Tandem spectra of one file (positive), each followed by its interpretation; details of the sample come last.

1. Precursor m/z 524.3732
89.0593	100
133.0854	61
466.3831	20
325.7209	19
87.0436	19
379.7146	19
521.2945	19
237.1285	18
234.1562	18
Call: Unassigned. The spectrum may be mixed. RT 4.8 min. CE 35.

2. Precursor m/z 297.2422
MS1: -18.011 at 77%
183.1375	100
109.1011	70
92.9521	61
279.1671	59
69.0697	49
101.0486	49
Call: Tentative composition C18H33O3+. Estimated probability 0.74. RT 4.8 min. CE 35.
Peak formulas, by exact mass: 183.1375: C11H19O2+ | 109.1011: C8H13+ | 69.0697: C5H9+
Structure candidates for C18H32O3 [M+H]+, most likely first: 2,5-bis[2-(oxolan-2-yl)propan-2-yl]oxolane, CC(C)(C1CCCO1)C1CCC(C(C)(C)C2CCCO2)O1 (20%) | none of these (80%)

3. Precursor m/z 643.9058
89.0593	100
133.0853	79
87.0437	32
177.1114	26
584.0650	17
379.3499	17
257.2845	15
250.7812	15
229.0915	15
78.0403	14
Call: Unknown. The spectrum may be mixed. RT 4.9 min. CE 35.

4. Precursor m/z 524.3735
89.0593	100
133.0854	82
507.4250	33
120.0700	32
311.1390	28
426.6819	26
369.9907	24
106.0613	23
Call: Not annotated. The spectrum may be mixed. RT 4.7 min. CE 35.

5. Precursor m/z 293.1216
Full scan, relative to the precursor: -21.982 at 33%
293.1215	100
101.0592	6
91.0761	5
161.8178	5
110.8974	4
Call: Tentative composition C11H18N4NaO4+. A better scan would help confirm this. RT 4.8 min. CE 35.

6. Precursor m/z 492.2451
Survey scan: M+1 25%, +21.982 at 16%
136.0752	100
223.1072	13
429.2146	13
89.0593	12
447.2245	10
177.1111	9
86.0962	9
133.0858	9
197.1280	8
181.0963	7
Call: Ion C23H34N5O7+, likely [M+H]+ of C23H33N5O7; structure open. Class: Polypeptides. Estimated probability 0.86. RT 4.7 min. CE 35.
Peak formulas, by exact mass: 223.1072: C11H15N2O3+ | 197.1280: C10H17N2O2+ | 181.0963: C9H13N2O2+ | 177.1111: C8H17O4+ | 136.0752: C8H10NO+ | 133.0858: C6H13O3+ | 89.0593: C4H9O2+ | 86.0962: C5H12N+
Structure candidates for C23H33N5O7 [M+H]+, most likely first: CC(C)CC(NC(=O)C1CCC(=O)N1)C(=O)NC(CO)C(=O)NC(Cc1ccc(O)cc1)C(N)=O (in silico) (14%) | none of these (86%)

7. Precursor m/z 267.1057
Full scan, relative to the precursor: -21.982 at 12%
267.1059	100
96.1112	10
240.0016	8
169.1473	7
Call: The ion is C9H16N4NaO4+. This ion alone may not settle the call. RT 4.9 min. CE 35.

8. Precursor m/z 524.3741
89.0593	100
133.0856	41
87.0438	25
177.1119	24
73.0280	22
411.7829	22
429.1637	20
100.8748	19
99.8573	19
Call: No annotation. The spectrum may be mixed. RT 4.8 min. CE 35.

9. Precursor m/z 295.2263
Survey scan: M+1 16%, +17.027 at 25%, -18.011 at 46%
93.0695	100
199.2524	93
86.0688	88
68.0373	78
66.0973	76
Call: The ion is C18H31O3+. A better scan would help confirm this. Some main peaks are unassigned, so the spectrum may be mixed. RT 4.8 min. CE 35.

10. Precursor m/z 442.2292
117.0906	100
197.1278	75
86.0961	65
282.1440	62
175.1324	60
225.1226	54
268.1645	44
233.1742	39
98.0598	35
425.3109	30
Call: Unassigned. The spectrum may be mixed. RT 4.8 min. CE 35.

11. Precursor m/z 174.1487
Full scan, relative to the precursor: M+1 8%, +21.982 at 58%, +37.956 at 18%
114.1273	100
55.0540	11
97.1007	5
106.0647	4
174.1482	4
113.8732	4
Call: [M+H]+ of C9H19NO2, probably Imagabalin, CCCC(C)CC(N)CC(=O)O. Estimated probability 0.73. RT 4.8 min. CE 35.
Peak formulas, by exact mass: 174.1482: precursor | 114.1273: C7H16N+ loss of C2H4O2 | 97.1007: C7H13+ loss of C2H7NO2 | 55.0540: C4H7+
Structure candidates for C9H19NO2 [M+H]+, most likely first: Imagabalin, CCCC(C)CC(N)CC(=O)O (73%) | 3R-Aminononanoic acid, CCCCCCC(N)CC(=O)O (9%) | none of these (18%)

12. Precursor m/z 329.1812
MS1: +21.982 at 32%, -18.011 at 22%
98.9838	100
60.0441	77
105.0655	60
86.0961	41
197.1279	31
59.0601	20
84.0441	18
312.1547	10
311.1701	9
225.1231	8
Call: Ion C14H25N4O5+, likely [M+H]+ of C14H24N4O5; structure open. Estimated probability 0.95. RT 4.8 min. CE 35.
Peak formulas, by exact mass: 312.1547: C14H22N3O5+ loss of NH3 | 311.1701: C14H23N4O4+ loss of H2O | 225.1231: C11H17N2O3+ | 197.1279: C10H17N2O2+ | 105.0655: C3H9N2O2+ | 86.0961: C5H12N+ | 84.0441: C4H6NO+ | 60.0441: C2H6NO+ | 59.0601: C2H7N2+
Structure candidates for C14H24N4O5 [M+H]+, most likely first: CC(C)CC(NC(=O)C1CCC(=O)N1)C(=O)NC(CO)C(N)=O (in silico) (15%) | none of these (85%)

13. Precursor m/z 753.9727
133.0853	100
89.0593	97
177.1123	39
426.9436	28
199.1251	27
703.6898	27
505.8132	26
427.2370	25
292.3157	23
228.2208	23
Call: Not annotated. The spectrum may be mixed. RT 4.9 min. CE 35.

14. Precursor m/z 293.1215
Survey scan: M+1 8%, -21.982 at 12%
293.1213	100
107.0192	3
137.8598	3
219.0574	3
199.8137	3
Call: Tentative composition C11H18N4NaO4+. A better scan would help confirm this. RT 4.7 min. CE 35.

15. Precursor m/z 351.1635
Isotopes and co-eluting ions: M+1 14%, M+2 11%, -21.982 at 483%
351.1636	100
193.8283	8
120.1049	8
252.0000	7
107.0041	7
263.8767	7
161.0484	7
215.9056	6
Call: The ion is C14H24N4NaO5+. This ion alone may not settle the call. RT 4.9 min. CE 35.

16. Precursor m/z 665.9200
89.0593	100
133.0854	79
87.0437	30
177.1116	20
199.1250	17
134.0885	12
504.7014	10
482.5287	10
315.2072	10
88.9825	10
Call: Unassigned. The spectrum may be mixed. RT 4.7 min. CE 35.

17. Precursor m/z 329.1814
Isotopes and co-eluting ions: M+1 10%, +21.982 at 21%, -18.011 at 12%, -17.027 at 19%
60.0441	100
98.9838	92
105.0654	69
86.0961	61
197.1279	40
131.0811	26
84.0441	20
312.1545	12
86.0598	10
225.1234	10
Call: Ion C14H25N4O5+, likely [M+H]+ of C14H24N4O5; structure open. Estimated probability 0.85. RT 4.9 min. CE 35.
Peak formulas, by exact mass: 312.1545: C14H22N3O5+ loss of NH3 | 225.1234: C11H17N2O3+ | 197.1279: C10H17N2O2+ | 131.0811: C5H11N2O2+ | 105.0654: C3H9N2O2+ | 86.0961: C5H12N+ | 86.0598: C4H8NO+ | 84.0441: C4H6NO+ | 60.0441: C2H6NO+

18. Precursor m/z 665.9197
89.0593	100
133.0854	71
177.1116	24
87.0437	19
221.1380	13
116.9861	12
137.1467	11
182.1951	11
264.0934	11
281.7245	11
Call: Unknown. The spectrum may be mixed. RT 4.9 min. CE 35.

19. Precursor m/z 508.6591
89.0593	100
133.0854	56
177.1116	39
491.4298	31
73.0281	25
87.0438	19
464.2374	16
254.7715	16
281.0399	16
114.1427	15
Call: No annotation. The spectrum may be mixed. RT 4.9 min. CE 35.

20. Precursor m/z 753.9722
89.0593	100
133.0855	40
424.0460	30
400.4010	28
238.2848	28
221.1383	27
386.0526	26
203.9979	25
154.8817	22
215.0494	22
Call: No confident match or formula. RT 4.8 min. CE 35.

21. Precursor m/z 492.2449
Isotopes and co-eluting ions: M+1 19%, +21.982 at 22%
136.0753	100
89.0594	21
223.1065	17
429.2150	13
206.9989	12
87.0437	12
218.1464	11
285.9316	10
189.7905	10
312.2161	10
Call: Tentative composition C23H34N5O7+. Estimated probability 0.63. RT 4.9 min. CE 35.
Peak formulas, by exact mass: 312.2161: C17H30NO4+ | 223.1065: C11H15N2O3+ | 136.0753: C8H10NO+ | 89.0594: C4H9O2+ | 87.0437: C4H7O2+

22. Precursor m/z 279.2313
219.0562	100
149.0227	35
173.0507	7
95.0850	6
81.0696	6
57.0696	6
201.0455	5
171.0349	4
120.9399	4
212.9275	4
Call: Tentative composition C18H31O2+. This ion alone may not settle the call. The spectrum may be mixed. RT 4.8 min. CE 35.

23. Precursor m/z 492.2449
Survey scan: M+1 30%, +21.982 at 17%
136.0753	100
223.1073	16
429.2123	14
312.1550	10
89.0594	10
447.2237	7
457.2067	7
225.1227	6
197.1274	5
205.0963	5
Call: Ion C23H34N5O7+, likely [M+H]+ of C23H33N5O7; structure open. Class: Polypeptides. Estimated probability 0.88. RT 4.8 min. CE 35.
Peak formulas, by exact mass: 457.2067: C23H29N4O6+ loss of H2O + NH3 | 429.2123: C22H29N4O5+ loss of CH5NO2 | 312.1550: C14H22N3O5+ | 225.1227: C11H17N2O3+ | 223.1073: C11H15N2O3+ | 205.0963: C11H13N2O2+ | 197.1274: C10H17N2O2+ | 136.0753: C8H10NO+ | 89.0594: C4H9O2+
Structure candidates for C23H33N5O7 [M+H]+, most likely first: CC(C)CC(NC(=O)C1CCC(=O)N1)C(=O)NC(CO)C(=O)NC(Cc1ccc(O)cc1)C(N)=O (in silico) (14%) | none of these (86%)

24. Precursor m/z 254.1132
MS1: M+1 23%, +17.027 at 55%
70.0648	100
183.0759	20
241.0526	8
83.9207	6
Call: Tentative composition C11H16N3O4+. Estimated probability 0.76. RT 4.8 min. CE 35.
Peak formulas, by exact mass: 183.0759: C8H11N2O3+ loss of C3H5NO | 70.0648: C4H8N+

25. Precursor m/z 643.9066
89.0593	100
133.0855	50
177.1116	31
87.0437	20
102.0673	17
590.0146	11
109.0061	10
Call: Unassigned. The spectrum may be mixed. RT 4.8 min. CE 35.

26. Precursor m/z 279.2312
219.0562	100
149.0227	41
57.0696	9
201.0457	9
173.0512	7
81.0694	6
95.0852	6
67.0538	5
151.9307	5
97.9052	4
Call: Tentative composition C18H31O2+. This ion alone may not settle the call. Some main peaks are unassigned, so the spectrum may be mixed. The spectrum may be mixed. RT 4.8 min. CE 35.

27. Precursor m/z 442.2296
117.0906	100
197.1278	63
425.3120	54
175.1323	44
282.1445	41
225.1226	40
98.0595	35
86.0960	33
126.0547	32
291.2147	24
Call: Not annotated. The spectrum may be mixed. RT 4.9 min. CE 35.

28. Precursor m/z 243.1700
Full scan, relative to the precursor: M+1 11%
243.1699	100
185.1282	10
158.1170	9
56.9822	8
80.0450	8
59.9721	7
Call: Tentative composition C12H23N2O3+. RT 4.7 min. CE 35.

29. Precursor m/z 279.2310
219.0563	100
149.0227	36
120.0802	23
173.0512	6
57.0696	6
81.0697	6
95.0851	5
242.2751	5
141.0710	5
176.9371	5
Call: Unassigned. The spectrum may be mixed. RT 4.9 min. CE 35.

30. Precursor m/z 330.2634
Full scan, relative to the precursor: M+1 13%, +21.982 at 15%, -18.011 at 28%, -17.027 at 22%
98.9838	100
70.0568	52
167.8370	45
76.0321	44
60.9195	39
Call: Tentative composition C18H36NO4+. Some main peaks are unassigned, so the spectrum may be mixed. RT 4.8 min. CE 35.

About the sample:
Organism: Homo sapiens
MS platform: Obitrap ID-X Tribrid
Run details: time: 872 days post-mortem; clinical group: deceased body donor; method: HILIC, positive ESI, metabolomics; material: tibial bone; decomposition stage: Skeletonised
Title: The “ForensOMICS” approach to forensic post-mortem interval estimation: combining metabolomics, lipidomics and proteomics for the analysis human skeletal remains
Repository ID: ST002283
